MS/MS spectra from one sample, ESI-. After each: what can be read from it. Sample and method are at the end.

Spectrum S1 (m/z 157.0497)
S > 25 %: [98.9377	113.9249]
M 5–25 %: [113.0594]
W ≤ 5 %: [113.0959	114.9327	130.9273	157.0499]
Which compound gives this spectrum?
Likely inorganic or metal-containing ion. Estimated probability 0.80. The spectrum may be mixed. Eluted at 1255 s. Collision energy 21.5.

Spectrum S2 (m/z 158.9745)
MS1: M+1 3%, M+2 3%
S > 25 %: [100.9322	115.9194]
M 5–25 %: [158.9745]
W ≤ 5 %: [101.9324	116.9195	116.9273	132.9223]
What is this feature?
Likely inorganic or metal-containing ion. Estimated probability 0.80. Eluted at 1267 s. Collision energy 21.5.

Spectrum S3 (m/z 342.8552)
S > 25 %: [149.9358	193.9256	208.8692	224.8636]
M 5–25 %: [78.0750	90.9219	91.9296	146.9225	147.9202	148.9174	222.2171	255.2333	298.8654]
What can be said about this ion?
Likely inorganic or metal-containing ion. Estimated probability 0.80. Eluted at 1257 s. Collision energy 21.5.

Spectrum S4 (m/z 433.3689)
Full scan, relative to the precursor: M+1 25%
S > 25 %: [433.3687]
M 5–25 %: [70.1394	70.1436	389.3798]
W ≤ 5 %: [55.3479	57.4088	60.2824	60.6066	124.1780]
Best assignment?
Ion formula C28H49O3-; adduct and structure open. This scan alone may not settle the call. Eluted at 1259 s. Collision energy 21.5.

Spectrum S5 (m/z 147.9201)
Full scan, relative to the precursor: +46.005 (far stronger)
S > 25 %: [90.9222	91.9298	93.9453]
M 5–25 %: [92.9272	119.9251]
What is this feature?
Likely inorganic or metal-containing ion. Estimated probability 0.80. Eluted at 1257 s. Collision energy 21.5.

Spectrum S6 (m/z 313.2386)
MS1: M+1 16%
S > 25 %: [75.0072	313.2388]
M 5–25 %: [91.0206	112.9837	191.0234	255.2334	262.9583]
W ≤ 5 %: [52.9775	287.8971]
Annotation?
Ion C18H33O4-, likely [M-H]- of C18H34O4; structure open. Much of the strong signal is not assigned to this ion. Eluted at 1256 s. Collision energy 21.5.

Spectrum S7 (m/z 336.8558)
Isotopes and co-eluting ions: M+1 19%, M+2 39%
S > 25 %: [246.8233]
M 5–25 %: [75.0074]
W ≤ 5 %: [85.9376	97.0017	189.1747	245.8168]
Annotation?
Likely inorganic or metal-containing ion. Estimated probability 0.80. Eluted at 1266 s. Collision energy 21.5.

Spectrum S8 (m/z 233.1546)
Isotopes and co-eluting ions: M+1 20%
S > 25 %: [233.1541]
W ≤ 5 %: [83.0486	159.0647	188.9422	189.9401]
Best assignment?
Likely inorganic or metal-containing ion. This scan alone may not settle the call. Estimated probability 0.78. Eluted at 1265 s. Collision energy 21.5.

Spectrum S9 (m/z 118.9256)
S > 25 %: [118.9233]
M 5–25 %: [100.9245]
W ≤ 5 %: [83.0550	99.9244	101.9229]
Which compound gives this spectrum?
Likely inorganic or metal-containing ion. Estimated probability 0.80. The spectrum may be mixed. Eluted at 1267 s. Collision energy 21.5.

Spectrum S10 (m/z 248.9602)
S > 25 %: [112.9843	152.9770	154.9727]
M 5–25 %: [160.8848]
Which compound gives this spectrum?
Likely inorganic or metal-containing ion. Estimated probability 0.80. Eluted at 1260 s. Collision energy 21.5.

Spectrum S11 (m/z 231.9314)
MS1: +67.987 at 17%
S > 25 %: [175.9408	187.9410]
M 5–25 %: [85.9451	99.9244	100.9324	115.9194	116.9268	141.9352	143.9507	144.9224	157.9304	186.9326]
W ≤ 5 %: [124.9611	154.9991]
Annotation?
Likely inorganic or metal-containing ion. Estimated probability 0.80. Eluted at 1260 s. Collision energy 21.5.

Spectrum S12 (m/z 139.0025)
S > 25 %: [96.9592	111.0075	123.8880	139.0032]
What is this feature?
Likely inorganic or metal-containing ion. This scan alone may not settle the call. Estimated probability 0.78. The spectrum may be mixed. Eluted at 1260 s. Collision energy 21.5.

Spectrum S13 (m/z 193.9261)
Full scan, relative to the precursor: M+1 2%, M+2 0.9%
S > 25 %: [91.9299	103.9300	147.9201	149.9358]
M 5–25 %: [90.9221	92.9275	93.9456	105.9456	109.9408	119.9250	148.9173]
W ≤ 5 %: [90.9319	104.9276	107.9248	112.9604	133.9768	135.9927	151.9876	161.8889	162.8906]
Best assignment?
Likely inorganic or metal-containing ion. Estimated probability 0.80. Eluted at 1263 s. Collision energy 21.5.

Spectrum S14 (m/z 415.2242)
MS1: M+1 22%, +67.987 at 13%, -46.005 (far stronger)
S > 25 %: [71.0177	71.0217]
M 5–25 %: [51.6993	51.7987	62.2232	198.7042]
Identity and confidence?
Tentative composition C23H31N2O5-. This scan alone may not settle the call. Much of the strong signal is not assigned to this ion. Eluted at 1264 s. Collision energy 21.5.

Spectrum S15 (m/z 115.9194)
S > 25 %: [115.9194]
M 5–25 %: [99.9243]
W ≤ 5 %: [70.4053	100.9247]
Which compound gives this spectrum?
Likely inorganic or metal-containing ion. This scan alone may not settle the call. Estimated probability 0.78. Eluted at 1263 s. Collision energy 21.5.

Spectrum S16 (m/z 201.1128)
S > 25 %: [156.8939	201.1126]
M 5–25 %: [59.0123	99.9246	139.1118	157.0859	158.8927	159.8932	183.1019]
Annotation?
Ion C10H17O4-, likely [M-H]- of C10H18O4; structure open. The spectrum may be mixed. Eluted at 1257 s. Collision energy 21.5.

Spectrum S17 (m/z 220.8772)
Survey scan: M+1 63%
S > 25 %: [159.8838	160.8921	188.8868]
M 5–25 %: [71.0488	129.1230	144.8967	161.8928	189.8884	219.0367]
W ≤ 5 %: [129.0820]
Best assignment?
Likely inorganic or metal-containing ion. Estimated probability 0.80. Eluted at 1265 s. Collision energy 21.5.

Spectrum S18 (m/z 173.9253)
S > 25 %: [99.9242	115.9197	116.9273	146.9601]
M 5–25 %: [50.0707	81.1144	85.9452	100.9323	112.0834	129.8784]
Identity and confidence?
Likely inorganic or metal-containing ion. Estimated probability 0.80. Eluted at 1258 s. Collision energy 21.5.

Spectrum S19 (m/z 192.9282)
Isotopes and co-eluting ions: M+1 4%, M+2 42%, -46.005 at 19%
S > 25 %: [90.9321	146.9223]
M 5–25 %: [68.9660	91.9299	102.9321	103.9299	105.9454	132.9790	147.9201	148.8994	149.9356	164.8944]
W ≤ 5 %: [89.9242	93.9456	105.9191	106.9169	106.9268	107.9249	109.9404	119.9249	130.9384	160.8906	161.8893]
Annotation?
Likely inorganic or metal-containing ion. Estimated probability 0.80. Eluted at 1263 s. Collision energy 21.5.

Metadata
Species: Solanum lycopersicum
MS platform: Thermo Q Exactive Plus Orbitrap
This injection: method: C30 reversed phase, negative mode; treatment: hypoxia (48 h waterlogging); strain: Moneymaker; material: roots; extract: isopropanol/chloroform/methanol lipid extraction; chromatography: Reversed phase; Thermo Accucore C30 (150 x 2.1mm,2.6um)
Study: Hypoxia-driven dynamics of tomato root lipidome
